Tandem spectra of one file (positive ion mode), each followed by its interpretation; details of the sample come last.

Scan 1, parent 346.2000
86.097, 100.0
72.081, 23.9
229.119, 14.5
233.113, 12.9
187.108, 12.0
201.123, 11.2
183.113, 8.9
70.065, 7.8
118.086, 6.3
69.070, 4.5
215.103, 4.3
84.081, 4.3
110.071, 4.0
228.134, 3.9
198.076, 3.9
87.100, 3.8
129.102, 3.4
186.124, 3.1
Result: Small ions: 118.086 C5H12NO2+, 86.097 C5H12N+, 72.081 C4H10N+, 70.065 C4H8N+. Formula: undetermined. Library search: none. Elutes at 2.0 min.

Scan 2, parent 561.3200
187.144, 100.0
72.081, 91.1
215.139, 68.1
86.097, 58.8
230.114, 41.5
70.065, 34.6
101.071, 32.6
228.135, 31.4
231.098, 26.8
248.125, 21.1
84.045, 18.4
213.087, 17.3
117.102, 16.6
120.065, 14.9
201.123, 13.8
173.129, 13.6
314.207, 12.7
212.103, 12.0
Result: Ion C27H42N7O6+, likely [M+H]+ of C27H41N7O6; structure open. What was isolated is the M+1 isotope of that ion. Elutes at 2.0 min.

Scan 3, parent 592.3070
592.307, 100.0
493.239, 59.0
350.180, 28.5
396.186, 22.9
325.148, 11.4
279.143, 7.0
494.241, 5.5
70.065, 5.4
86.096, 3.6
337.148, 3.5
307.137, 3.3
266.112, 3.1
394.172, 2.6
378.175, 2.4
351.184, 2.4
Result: Best ion formula, uncertain: C25H43N7NaO8+. Elutes at 2.0 min.
Peak assignments: 70.065 C4H8N+; 86.096 C5H12N+; 279.143 C11H20N4NaO3+; 394.172 C17H24N5O6+; 493.239 C20H34N6NaO7+ (loss of C5H9NO); 592.307 C25H43N7NaO8+ (precursor)

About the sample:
Species: Mus musculus
Mass spectrometer: Q Exactive
Method: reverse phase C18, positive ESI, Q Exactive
Extract: methanol-water (1:1)
Material: jejunum
Data set: ABX 3D Mouse Plates 1-16
Keywords: 3DMouse
Repository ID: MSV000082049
